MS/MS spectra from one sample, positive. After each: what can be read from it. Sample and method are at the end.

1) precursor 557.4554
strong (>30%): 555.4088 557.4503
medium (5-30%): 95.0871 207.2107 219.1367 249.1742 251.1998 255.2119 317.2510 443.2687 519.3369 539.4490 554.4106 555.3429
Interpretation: Tentative composition C36H61O4+. This scan alone may not settle the call. It comes off at 646 s.

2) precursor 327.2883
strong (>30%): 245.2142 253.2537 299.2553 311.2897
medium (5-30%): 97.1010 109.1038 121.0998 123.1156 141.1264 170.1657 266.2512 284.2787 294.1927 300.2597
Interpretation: Tentative composition C20H39O3+. This scan alone may not settle the call. It comes off at 632 s.
Annotated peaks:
97.1010 = C7H13+
121.0998 = C9H13+
123.1156 = C9H15+
141.1264 = C9H17O+
253.2537 = C17H33O+
299.2553 = C18H35O3+

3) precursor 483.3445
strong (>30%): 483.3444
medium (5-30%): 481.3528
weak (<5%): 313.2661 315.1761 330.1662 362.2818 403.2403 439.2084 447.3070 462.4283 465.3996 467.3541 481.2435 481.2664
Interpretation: Tentative composition C29H48NaO4+. This ion alone may not settle the call. It comes off at 642 s.

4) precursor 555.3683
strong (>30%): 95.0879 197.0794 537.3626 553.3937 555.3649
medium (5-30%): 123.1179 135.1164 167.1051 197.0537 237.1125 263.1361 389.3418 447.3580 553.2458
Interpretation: Tentative composition C34H51O6+. This scan alone may not settle the call. It comes off at 657 s.

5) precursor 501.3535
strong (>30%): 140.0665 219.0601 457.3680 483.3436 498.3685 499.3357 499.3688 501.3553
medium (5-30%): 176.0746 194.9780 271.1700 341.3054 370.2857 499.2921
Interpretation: Tentative composition C31H49O5+. This scan alone may not settle the call. Some main peaks are unassigned, so the spectrum may be mixed. It comes off at 633 s.

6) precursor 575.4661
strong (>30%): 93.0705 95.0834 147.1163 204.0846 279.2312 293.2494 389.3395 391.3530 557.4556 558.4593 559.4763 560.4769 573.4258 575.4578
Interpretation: Tentative composition C36H63O5+. This scan alone may not settle the call. It comes off at 650 s.
Annotated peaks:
93.0705 = C7H9+
95.0834 = C7H11+
147.1163 = C11H15+
279.2312 = C18H31O2+
389.3395 = C26H45O2+
391.3530 = C26H47O2+
557.4556 = C36H61O4+
575.4578 = precursor

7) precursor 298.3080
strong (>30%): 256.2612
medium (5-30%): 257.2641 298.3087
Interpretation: Ion C19H40NO+, likely [M+H]+ of C19H39NO; structure open. It comes off at 644 s.
Annotated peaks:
256.2612 = C16H34NO+
298.3087 = precursor

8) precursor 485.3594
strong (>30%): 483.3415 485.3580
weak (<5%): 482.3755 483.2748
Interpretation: Tentative composition C29H50NaO4+. This ion alone may not settle the call. It comes off at 628 s.

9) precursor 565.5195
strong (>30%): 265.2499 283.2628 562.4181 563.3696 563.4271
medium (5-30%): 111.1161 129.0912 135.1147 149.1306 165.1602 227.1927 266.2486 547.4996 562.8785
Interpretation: Tentative composition C36H69O4+. It comes off at 628 s.

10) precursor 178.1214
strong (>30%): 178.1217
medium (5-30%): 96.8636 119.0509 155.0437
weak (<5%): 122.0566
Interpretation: Composition C11H16NO+; not identified further. This scan alone may not settle the call. It comes off at 643 s.

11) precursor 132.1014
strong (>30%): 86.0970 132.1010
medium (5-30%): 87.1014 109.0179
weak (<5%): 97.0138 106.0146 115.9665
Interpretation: Ion C6H14NO2+, likely [M+H]+ of C6H13NO2; structure open. Class: Carboxylic acids and derivatives. This scan alone may not settle the call. It comes off at 659 s.
Annotated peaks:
86.0970 = C5H12N+
132.1010 = precursor
Structure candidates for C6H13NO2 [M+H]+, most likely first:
Leucine, CC(C)CC(N)C(=O)O (0.47)
Isoleucine, CCC(C)C(N)C(=O)O (0.06)
not listed (0.47)

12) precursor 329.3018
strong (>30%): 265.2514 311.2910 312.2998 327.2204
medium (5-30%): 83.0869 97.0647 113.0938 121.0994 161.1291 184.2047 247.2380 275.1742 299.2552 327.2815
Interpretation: Tentative composition C20H41O3+. It comes off at 630 s.
Annotated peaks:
97.0647 = C6H9O+
113.0938 = C7H13O+
121.0994 = C9H13+
247.2380 = C18H31+
265.2514 = C18H33O+
299.2552 = C18H35O3+
311.2910 = C20H39O2+

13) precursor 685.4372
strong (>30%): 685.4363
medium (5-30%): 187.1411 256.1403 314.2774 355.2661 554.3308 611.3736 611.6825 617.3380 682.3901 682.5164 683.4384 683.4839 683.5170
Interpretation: Tentative composition C42H63NaO4P+. This ion alone may not settle the call. It comes off at 641 s.

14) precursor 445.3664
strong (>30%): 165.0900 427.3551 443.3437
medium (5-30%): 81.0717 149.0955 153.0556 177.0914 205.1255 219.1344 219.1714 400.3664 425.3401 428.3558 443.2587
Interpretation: Tentative composition C29H49O3+. Class: Prenol lipids. It comes off at 628 s.
Annotated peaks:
149.0955 = C10H13O+
165.0900 = C10H13O2+
177.0914 = C11H13O2+
219.1344 = C14H19O2+
219.1714 = C15H23O+
427.3551 = C29H47O2+

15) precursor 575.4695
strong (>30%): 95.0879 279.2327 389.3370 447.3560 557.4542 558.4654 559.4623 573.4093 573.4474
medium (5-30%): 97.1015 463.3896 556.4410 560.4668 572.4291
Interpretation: Tentative composition C36H63O5+. This scan alone may not settle the call. It comes off at 649 s.

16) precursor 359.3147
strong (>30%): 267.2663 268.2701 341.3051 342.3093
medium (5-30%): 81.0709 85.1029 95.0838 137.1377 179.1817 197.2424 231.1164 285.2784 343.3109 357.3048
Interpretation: A weak lead: MG 18:0, C21H42O4, [M+H]+. It comes off at 633 s.
Annotated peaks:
81.0709 = C6H9+
95.0838 = C7H11+
267.2663 = C18H35O+
285.2784 = C18H37O2+
341.3051 = C21H41O3+

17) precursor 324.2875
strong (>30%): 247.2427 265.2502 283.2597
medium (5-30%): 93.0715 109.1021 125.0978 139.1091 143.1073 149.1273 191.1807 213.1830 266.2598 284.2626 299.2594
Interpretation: Tentative composition C20H38NO2+. It comes off at 627 s.
Annotated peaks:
109.1021 = C8H13+
139.1091 = C9H15O+
143.1073 = C8H15O2+
213.1830 = C13H25O2+
247.2427 = C18H31+
265.2502 = C18H33O+
283.2597 = C18H35O2+

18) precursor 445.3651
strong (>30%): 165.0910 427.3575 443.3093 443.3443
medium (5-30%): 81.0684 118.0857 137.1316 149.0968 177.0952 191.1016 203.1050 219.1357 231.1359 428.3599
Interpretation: Tentative composition C29H49O3+. It comes off at 630 s.
Annotated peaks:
81.0684 = C6H9+
137.1316 = C10H17+
149.0968 = C10H13O+
165.0910 = C10H13O2+
203.1050 = C13H15O2+
219.1357 = C14H19O2+
231.1359 = C15H19O2+
427.3575 = C29H47O2+

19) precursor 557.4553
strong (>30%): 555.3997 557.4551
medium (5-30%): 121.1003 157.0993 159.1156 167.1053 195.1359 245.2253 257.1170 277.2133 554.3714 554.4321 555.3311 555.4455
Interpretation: Tentative composition C36H61O4+. This scan alone may not settle the call. It comes off at 647 s.

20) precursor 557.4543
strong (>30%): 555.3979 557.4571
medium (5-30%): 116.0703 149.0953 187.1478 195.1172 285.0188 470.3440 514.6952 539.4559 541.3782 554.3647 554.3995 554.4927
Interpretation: Tentative composition C36H61O4+. This scan alone may not settle the call. It comes off at 645 s.

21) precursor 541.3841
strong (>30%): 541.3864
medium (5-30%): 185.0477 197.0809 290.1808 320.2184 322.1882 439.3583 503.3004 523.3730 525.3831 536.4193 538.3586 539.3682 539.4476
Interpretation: Losses from the precursor: H2O to 523.3730. It comes off at 662 s.

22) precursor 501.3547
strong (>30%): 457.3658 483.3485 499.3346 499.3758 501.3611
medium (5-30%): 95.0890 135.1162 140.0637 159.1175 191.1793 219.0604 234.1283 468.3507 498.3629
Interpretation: Losses from the precursor: CO2 to 457.3658. It comes off at 643 s.

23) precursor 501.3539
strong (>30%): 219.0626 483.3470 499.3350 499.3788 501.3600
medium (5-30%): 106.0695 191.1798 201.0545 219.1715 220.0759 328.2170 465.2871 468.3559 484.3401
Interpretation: Tentative composition C31H49O5+. This scan alone may not settle the call. It comes off at 642 s.

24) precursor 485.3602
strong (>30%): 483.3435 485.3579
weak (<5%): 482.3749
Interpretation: Tentative composition C29H50NaO4+. This ion alone may not settle the call. It comes off at 629 s.

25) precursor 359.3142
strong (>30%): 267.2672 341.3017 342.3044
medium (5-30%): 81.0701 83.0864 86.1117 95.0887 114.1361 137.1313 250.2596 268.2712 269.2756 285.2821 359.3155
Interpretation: A weak lead: MG 18:0, C21H42O4, [M+H]+. This scan alone may not settle the call. It comes off at 631 s.
Annotated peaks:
81.0701 = C6H9+
83.0864 = C6H11+
137.1313 = C10H17+
267.2672 = C18H35O+
341.3017 = C21H41O3+
359.3155 = precursor

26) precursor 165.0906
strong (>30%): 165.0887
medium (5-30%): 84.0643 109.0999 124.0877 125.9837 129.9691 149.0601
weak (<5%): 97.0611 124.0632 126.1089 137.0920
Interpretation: Tentative composition C10H13O2+. It comes off at 662 s.

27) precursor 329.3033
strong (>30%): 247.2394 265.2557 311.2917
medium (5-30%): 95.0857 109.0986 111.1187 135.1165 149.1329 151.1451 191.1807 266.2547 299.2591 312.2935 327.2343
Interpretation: Ion C20H41O3+, likely [M+H]+ of C20H40O3; structure open. This scan alone may not settle the call. It comes off at 629 s.
Annotated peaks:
95.0857 = C7H11+
135.1165 = C10H15+
149.1329 = C11H17+
247.2394 = C18H31+
299.2591 = C18H35O3+
311.2917 = C20H39O2+
Structure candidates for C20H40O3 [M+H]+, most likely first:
Glycol stearate, CCCCCCCCCCCCCCCCCC(=O)OCCO (0.30)
15-hydroxyicosanoic acid, CCCCCC(O)CCCCCCCCCCCCCC(=O)O (0.05)
3-hydroxyeicosanoate, CCCCCCCCCCCCCCCCCC(O)CC(=O)O (0.04)
not listed (0.61)

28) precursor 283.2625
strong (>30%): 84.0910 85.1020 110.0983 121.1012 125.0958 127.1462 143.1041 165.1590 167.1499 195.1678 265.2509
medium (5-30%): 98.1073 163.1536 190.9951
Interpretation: Tentative composition C18H35O2+. It comes off at 633 s.
Annotated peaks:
85.1020 = C6H13+
121.1012 = C9H13+
125.0958 = C8H13O+
127.1462 = C9H19+
143.1041 = C8H15O2+
265.2509 = C18H33O+

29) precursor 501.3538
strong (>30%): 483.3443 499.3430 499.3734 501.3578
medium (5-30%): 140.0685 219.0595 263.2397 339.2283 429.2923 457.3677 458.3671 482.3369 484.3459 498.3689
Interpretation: Tentative composition C31H49O5+. This scan alone may not settle the call. It comes off at 636 s.

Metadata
Sample origin: Mus musculus
Instrument: maXis
Preparation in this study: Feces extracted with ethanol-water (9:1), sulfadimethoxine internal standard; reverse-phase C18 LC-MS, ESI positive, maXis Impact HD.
Extract: ethanol-water (9:1)
Antibiotics: none
Treatment: high-fat diet
Method: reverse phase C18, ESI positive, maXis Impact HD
Strain: FVB
Genotype: Iga knockout
Time: 5 months
Health: FVB, NASH driven HCC, no IgA
Material: feces
Title: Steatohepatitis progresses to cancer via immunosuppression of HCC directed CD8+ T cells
